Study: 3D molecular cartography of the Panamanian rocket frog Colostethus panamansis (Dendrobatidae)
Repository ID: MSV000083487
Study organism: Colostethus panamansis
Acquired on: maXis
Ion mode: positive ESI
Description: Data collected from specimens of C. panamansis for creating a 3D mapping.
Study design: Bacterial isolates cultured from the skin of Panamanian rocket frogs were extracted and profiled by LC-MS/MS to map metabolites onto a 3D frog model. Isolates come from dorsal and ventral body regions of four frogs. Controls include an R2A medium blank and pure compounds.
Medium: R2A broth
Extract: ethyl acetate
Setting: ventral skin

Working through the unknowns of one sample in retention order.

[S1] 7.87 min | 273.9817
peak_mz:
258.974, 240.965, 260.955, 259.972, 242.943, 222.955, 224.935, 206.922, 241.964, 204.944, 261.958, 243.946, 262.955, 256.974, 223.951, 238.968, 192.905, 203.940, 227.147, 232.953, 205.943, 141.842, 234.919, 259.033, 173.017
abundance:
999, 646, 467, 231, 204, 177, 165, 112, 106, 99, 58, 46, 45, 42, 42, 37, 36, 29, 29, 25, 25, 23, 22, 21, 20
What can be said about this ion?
Reads as inorganic or metal-containing ion.

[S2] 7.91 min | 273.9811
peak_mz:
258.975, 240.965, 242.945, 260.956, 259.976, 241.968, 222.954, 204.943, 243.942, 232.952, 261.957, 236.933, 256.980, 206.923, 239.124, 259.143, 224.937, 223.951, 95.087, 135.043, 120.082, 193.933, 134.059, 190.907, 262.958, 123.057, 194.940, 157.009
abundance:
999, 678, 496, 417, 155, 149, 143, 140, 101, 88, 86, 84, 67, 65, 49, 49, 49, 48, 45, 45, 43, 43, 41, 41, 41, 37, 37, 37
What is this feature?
Reads as inorganic or metal-containing ion.

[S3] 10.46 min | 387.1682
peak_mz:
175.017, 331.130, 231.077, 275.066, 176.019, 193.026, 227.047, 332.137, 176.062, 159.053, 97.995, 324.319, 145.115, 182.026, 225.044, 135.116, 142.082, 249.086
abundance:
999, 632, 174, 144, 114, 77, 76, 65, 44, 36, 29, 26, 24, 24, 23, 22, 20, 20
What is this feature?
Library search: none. Ranked ion formulas (unconfirmed): C17H28N2O6P+ 0.12.

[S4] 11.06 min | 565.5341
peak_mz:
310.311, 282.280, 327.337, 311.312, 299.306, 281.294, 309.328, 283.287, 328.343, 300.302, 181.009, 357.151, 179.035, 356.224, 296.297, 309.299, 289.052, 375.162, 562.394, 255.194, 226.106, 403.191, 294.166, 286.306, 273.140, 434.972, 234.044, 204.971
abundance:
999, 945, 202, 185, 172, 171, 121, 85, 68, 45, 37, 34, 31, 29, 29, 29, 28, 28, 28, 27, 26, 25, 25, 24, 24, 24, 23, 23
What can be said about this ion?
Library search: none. Ranked ion formulas (unconfirmed): C35H69N2O3+ 0.11.

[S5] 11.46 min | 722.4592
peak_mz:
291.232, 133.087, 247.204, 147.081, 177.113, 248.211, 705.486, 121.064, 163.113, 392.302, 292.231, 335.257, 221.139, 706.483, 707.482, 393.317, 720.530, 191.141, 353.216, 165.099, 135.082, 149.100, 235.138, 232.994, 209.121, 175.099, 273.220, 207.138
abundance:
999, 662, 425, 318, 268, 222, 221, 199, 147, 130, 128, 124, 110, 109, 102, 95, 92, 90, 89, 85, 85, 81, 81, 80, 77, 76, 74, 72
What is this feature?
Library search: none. Ranked ion formulas (unconfirmed): C36H69NO11P+ 0.10.

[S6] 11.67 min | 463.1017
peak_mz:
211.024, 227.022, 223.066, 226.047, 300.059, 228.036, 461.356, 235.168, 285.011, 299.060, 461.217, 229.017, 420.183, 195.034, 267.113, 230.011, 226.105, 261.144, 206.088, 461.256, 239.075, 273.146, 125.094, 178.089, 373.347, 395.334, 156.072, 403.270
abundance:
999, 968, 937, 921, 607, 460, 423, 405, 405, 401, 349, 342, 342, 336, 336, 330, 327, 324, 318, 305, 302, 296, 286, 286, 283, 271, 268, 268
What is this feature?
Reads as siloxane background ion. A better scan would help confirm this.

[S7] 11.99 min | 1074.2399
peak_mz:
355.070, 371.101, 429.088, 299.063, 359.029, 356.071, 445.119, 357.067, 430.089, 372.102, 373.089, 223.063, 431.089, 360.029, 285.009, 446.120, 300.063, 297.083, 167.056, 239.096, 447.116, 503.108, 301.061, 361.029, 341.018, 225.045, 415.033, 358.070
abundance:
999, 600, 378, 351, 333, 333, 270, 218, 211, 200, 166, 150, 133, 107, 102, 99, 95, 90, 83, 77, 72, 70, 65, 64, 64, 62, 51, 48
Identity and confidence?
Reads as siloxane background ion.

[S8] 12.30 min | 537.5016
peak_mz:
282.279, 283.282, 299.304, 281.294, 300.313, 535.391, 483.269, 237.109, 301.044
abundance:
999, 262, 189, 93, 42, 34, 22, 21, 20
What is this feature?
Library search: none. Ranked ion formulas (unconfirmed): C33H65N2O3+ 0.10.

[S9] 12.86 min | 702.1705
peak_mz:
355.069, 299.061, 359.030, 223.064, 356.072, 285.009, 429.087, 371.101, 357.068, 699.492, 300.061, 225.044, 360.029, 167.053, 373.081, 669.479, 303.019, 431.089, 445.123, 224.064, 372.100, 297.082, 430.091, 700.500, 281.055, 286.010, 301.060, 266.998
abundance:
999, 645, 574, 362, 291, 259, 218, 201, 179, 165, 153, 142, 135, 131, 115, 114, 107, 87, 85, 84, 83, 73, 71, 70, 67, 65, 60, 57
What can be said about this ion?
Reads as siloxane background ion.

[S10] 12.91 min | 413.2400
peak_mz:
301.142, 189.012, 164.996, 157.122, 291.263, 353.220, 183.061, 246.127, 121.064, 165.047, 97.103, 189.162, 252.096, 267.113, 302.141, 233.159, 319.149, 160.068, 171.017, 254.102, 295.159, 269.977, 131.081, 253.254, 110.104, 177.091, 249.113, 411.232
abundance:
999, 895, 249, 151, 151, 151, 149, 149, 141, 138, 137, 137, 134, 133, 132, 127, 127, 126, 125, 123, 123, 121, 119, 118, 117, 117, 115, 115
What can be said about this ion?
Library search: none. No formula scored well. Mass differences fit C2H4O2 to 353.220. Fragments with one fitting formula: 97.103 C7H13+.

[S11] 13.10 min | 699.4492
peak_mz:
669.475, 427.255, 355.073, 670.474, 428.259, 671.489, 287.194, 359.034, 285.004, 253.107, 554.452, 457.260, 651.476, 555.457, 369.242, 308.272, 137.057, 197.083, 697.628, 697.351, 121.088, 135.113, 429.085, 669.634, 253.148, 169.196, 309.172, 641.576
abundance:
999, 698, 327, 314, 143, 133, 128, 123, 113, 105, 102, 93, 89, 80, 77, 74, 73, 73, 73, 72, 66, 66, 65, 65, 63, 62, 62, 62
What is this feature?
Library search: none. No formula scored well. Fragments with one fitting formula: 169.196 C12H25+.

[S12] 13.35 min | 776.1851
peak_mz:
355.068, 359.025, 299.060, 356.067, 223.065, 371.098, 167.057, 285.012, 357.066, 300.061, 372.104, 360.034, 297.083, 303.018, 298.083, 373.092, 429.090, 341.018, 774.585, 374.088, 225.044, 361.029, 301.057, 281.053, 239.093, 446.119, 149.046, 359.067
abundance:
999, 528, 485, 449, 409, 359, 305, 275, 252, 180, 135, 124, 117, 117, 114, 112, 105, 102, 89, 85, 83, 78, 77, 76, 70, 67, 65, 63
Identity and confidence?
Reads as siloxane background ion.

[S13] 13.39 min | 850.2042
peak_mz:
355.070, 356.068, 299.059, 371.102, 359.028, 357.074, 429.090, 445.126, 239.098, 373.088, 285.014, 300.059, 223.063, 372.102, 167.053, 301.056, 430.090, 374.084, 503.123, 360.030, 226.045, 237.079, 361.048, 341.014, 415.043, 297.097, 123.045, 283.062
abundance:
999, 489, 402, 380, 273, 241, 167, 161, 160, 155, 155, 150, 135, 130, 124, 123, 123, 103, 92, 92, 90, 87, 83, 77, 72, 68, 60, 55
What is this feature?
Reads as siloxane background ion.

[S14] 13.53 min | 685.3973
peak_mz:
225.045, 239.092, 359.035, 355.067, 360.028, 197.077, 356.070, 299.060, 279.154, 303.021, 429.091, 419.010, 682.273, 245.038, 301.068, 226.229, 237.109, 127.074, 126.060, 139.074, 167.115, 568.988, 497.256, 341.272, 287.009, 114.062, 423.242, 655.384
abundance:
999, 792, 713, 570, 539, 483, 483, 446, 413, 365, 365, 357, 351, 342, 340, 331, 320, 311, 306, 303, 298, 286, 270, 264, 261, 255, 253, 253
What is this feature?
Reads as siloxane background ion. A better scan would help confirm this.

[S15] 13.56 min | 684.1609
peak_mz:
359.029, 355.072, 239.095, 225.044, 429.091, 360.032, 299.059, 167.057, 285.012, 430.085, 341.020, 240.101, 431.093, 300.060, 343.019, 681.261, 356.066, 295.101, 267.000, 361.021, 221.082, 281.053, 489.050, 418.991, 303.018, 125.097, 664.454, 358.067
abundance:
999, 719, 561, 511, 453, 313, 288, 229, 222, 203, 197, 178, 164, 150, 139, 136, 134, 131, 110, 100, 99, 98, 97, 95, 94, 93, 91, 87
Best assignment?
Reads as siloxane background ion.

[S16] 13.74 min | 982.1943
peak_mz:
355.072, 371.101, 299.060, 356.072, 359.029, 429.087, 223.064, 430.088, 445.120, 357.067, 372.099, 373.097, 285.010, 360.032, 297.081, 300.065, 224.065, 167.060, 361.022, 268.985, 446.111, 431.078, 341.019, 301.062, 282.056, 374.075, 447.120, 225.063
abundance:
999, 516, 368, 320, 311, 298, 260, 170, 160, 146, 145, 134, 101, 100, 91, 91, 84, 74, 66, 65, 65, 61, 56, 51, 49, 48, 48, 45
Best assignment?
Reads as siloxane background ion.

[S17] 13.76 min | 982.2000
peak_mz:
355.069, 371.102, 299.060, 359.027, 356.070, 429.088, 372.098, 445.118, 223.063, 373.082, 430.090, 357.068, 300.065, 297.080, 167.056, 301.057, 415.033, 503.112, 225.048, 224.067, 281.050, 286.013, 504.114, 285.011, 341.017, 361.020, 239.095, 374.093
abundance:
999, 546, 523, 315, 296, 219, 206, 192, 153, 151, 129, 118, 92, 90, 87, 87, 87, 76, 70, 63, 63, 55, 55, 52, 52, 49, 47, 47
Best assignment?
Reads as siloxane background ion.

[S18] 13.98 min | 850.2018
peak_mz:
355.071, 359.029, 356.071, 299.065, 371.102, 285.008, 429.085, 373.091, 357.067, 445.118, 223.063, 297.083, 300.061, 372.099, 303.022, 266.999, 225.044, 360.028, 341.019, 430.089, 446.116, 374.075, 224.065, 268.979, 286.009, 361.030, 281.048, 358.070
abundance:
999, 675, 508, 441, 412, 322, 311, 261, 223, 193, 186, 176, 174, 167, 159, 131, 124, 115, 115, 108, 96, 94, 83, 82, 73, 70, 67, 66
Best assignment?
Reads as siloxane background ion.

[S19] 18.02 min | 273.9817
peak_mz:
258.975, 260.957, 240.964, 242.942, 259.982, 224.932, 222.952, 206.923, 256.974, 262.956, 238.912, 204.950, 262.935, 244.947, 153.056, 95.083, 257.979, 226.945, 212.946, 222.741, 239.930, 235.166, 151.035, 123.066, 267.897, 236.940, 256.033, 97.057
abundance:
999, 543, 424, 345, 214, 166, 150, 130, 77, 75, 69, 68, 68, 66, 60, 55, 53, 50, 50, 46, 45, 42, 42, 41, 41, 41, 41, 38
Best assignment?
Reads as inorganic or metal-containing ion.
